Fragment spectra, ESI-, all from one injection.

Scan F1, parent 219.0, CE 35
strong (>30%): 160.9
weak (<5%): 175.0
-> Tentative composition C8H5Cl2O3-. tR 2372 s.

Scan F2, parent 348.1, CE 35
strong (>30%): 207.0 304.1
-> Tentatively Ampicillin, CC1(C)SC2C(NC(=O)C(N)c3ccccc3)C(=O)N2C1C(=O)O or a related isomer (C16H19N3O4S, [M-H]-). A better scan would help confirm this. Estimated probability 0.56. tR 2382 s.
Structure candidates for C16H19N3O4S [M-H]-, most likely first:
Ampicillin, CC1(C)SC2C(NC(=O)C(N)c3ccccc3)C(=O)N2C1C(=O)O, p=56%
CC1(C)SC2CN(NC(=O)Cc3ccccc3)C(=O)N2C1C(=O)O, p=6%
Penicillin T, CC1(C)SC2C(NC(=O)Cc3ccc(N)cc3)C(=O)N2C1C(=O)O, p=6%
cephradine, CC1=C(C(=O)O)N2C(=O)C(NC(=O)C(N)C3=CCC=CC3)C2SC1, p=4%
something else, p=28%

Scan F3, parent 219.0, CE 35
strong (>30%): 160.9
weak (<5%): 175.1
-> Tentative composition C8H5Cl2O3-. A better scan would help confirm this. tR 2388 s.

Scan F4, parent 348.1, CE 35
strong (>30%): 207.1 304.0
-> Tentatively Ampicillin, CC1(C)SC2C(NC(=O)C(N)c3ccccc3)C(=O)N2C1C(=O)O or a related isomer (C16H19N3O4S, [M-H]-). A better scan would help confirm this. Estimated probability 0.56. tR 2380 s.
Structure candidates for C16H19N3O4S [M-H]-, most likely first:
Ampicillin, CC1(C)SC2C(NC(=O)C(N)c3ccccc3)C(=O)N2C1C(=O)O, p=56%
CC1(C)SC2CN(NC(=O)Cc3ccccc3)C(=O)N2C1C(=O)O, p=6%
Penicillin T, CC1(C)SC2C(NC(=O)Cc3ccc(N)cc3)C(=O)N2C1C(=O)O, p=6%
cephradine, CC1=C(C(=O)O)N2C(=O)C(NC(=O)C(N)C3=CCC=CC3)C2SC1, p=4%
something else, p=28%

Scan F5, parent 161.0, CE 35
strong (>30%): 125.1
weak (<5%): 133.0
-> Tentative composition C6H3Cl2O-. A better scan would help confirm this. tR 2379 s.

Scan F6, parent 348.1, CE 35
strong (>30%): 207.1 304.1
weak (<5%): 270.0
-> Tentatively Ampicillin, CC1(C)SC2C(NC(=O)C(N)c3ccccc3)C(=O)N2C1C(=O)O or a related isomer (C16H19N3O4S, [M-H]-). A better scan would help confirm this. Estimated probability 0.56. tR 2386 s.
Structure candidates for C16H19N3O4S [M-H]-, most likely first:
Ampicillin, CC1(C)SC2C(NC(=O)C(N)c3ccccc3)C(=O)N2C1C(=O)O, p=56%
CC1(C)SC2CN(NC(=O)Cc3ccccc3)C(=O)N2C1C(=O)O, p=6%
Penicillin T, CC1(C)SC2C(NC(=O)Cc3ccc(N)cc3)C(=O)N2C1C(=O)O, p=6%
cephradine, CC1=C(C(=O)O)N2C(=O)C(NC(=O)C(N)C3=CCC=CC3)C2SC1, p=4%
something else, p=28%

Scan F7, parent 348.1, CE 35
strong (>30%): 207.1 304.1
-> Tentative composition C16H18N3O4S-. A better scan would help confirm this. tR 2387 s.

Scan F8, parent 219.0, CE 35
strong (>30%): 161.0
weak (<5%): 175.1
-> Tentative composition C8H5Cl2O3-. tR 2386 s.

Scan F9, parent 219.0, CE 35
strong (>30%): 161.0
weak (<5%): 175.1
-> The ion is C8H5Cl2O3-. A better scan would help confirm this. tR 2382 s.

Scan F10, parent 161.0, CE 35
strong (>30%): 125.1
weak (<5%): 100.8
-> Tentative composition C6H3Cl2O-. A better scan would help confirm this. tR 2388 s.

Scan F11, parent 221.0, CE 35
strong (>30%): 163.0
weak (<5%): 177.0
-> Tentative composition C8H5Cl2O3-. The selected precursor is its M+2 isotope peak. tR 2383 s.

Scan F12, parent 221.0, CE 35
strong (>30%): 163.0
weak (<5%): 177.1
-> Tentatively 2,4-Dichlorophenoxyacetic acid, O=C(O)COc1ccc(Cl)cc1Cl or a related isomer (C8H6Cl2O3, [M-H]-). The selected precursor is its M+2 isotope peak. Estimated probability 0.61. tR 2376 s.

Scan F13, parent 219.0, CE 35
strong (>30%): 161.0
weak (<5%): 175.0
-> Tentative composition C8H5Cl2O3-. tR 2384 s.

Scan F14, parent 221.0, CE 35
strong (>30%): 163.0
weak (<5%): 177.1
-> The ion is C8H5Cl2O3-. The selected precursor is its M+2 isotope peak. tR 2374 s.

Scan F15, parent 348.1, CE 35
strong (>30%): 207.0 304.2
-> Tentatively Ampicillin, CC1(C)SC2C(NC(=O)C(N)c3ccccc3)C(=O)N2C1C(=O)O or a related isomer (C16H19N3O4S, [M-H]-). A better scan would help confirm this. Estimated probability 0.56. tR 2371 s.
Structure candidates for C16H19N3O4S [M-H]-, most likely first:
Ampicillin, CC1(C)SC2C(NC(=O)C(N)c3ccccc3)C(=O)N2C1C(=O)O, p=56%
CC1(C)SC2CN(NC(=O)Cc3ccccc3)C(=O)N2C1C(=O)O, p=6%
Penicillin T, CC1(C)SC2C(NC(=O)Cc3ccc(N)cc3)C(=O)N2C1C(=O)O, p=6%
cephradine, CC1=C(C(=O)O)N2C(=O)C(NC(=O)C(N)C3=CCC=CC3)C2SC1, p=4%
something else, p=28%

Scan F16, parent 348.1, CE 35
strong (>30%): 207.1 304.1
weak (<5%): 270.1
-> Tentatively Ampicillin, CC1(C)SC2C(NC(=O)C(N)c3ccccc3)C(=O)N2C1C(=O)O or a related isomer (C16H19N3O4S, [M-H]-). Estimated probability 0.64. tR 2377 s.
Structure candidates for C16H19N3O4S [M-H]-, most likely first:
Ampicillin, CC1(C)SC2C(NC(=O)C(N)c3ccccc3)C(=O)N2C1C(=O)O, p=49%
something else, p=51%

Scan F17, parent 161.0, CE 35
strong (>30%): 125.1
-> Tentative composition C6H3Cl2O-. A better scan would help confirm this. tR 2386 s.

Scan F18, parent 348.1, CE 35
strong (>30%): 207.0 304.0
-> Tentatively Ampicillin, CC1(C)SC2C(NC(=O)C(N)c3ccccc3)C(=O)N2C1C(=O)O or a related isomer (C16H19N3O4S, [M-H]-). A better scan would help confirm this. Estimated probability 0.56. tR 2373 s.
Structure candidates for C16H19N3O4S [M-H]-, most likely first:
Ampicillin, CC1(C)SC2C(NC(=O)C(N)c3ccccc3)C(=O)N2C1C(=O)O, p=56%
CC1(C)SC2CN(NC(=O)Cc3ccccc3)C(=O)N2C1C(=O)O, p=6%
Penicillin T, CC1(C)SC2C(NC(=O)Cc3ccc(N)cc3)C(=O)N2C1C(=O)O, p=6%
cephradine, CC1=C(C(=O)O)N2C(=O)C(NC(=O)C(N)C3=CCC=CC3)C2SC1, p=4%
something else, p=28%

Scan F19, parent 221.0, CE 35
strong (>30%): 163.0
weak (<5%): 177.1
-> Tentatively 2,4-Dichlorophenoxyacetic acid, O=C(O)COc1ccc(Cl)cc1Cl or a related isomer (C8H6Cl2O3, [M-H]-). The selected precursor is its M+2 isotope peak. Estimated probability 0.61. tR 2372 s.

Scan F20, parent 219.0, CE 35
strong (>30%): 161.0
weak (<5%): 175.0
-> Tentative composition C8H5Cl2O3-. tR 2374 s.

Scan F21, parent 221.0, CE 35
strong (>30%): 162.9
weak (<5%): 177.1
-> The ion is C8H5Cl2O3-. The selected precursor is its M+2 isotope peak. tR 2386 s.

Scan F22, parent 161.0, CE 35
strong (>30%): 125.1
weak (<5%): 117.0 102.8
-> Tentative composition C6H3Cl2O-. A better scan would help confirm this. tR 2383 s.

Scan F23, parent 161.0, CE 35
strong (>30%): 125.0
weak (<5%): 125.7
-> Tentative composition C6H3Cl2O-. A better scan would help confirm this. tR 2385 s.

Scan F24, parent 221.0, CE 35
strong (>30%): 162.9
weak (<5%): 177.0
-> Tentative composition C8H5Cl2O3-. The selected precursor is its M+2 isotope peak. tR 2379 s.

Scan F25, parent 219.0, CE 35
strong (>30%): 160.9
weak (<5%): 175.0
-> The ion is C8H5Cl2O3-. A better scan would help confirm this. tR 2379 s.

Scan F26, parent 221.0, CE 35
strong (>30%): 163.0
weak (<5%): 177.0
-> Tentative composition C8H5Cl2O3-. The selected precursor is its M+2 isotope peak. tR 2384 s.

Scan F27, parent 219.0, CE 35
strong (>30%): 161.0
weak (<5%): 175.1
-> Tentative composition C8H5Cl2O3-. tR 2377 s.

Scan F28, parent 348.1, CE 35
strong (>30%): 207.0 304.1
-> Tentatively Ampicillin, CC1(C)SC2C(NC(=O)C(N)c3ccccc3)C(=O)N2C1C(=O)O or a related isomer (C16H19N3O4S, [M-H]-). A better scan would help confirm this. Estimated probability 0.56. tR 2384 s.
Structure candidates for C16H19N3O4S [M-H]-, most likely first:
Ampicillin, CC1(C)SC2C(NC(=O)C(N)c3ccccc3)C(=O)N2C1C(=O)O, p=56%
CC1(C)SC2CN(NC(=O)Cc3ccccc3)C(=O)N2C1C(=O)O, p=6%
Penicillin T, CC1(C)SC2C(NC(=O)Cc3ccc(N)cc3)C(=O)N2C1C(=O)O, p=6%
cephradine, CC1=C(C(=O)O)N2C(=O)C(NC(=O)C(N)C3=CCC=CC3)C2SC1, p=4%
something else, p=28%

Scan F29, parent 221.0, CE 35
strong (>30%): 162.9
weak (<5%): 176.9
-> Tentative composition C8H5Cl2O3-. The selected precursor is its M+2 isotope peak. tR 2381 s.

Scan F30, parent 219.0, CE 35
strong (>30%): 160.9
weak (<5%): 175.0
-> Tentative composition C8H5Cl2O3-. A better scan would help confirm this. tR 2381 s.

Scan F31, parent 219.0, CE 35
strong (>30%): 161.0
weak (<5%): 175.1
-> The ion is C8H5Cl2O3-. A better scan would help confirm this. tR 2375 s.

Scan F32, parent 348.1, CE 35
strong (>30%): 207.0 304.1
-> Tentatively Ampicillin, CC1(C)SC2C(NC(=O)C(N)c3ccccc3)C(=O)N2C1C(=O)O or a related isomer (C16H19N3O4S, [M-H]-). A better scan would help confirm this. Estimated probability 0.56. tR 2379 s.
Structure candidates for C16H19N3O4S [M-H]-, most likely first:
Ampicillin, CC1(C)SC2C(NC(=O)C(N)c3ccccc3)C(=O)N2C1C(=O)O, p=56%
CC1(C)SC2CN(NC(=O)Cc3ccccc3)C(=O)N2C1C(=O)O, p=6%
Penicillin T, CC1(C)SC2C(NC(=O)Cc3ccc(N)cc3)C(=O)N2C1C(=O)O, p=6%
cephradine, CC1=C(C(=O)O)N2C(=O)C(NC(=O)C(N)C3=CCC=CC3)C2SC1, p=4%
something else, p=28%

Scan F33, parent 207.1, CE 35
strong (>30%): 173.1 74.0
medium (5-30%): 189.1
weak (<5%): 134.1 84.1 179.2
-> Tentative composition C10H11N2OS-. Possibly formed in the source. tR 2371 s.

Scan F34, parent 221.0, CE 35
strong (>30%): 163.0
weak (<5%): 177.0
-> The ion is C8H5Cl2O3-. The selected precursor is its M+2 isotope peak. tR 2378 s.

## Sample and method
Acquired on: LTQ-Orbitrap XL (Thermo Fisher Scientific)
This injection: a blank or control run
Title: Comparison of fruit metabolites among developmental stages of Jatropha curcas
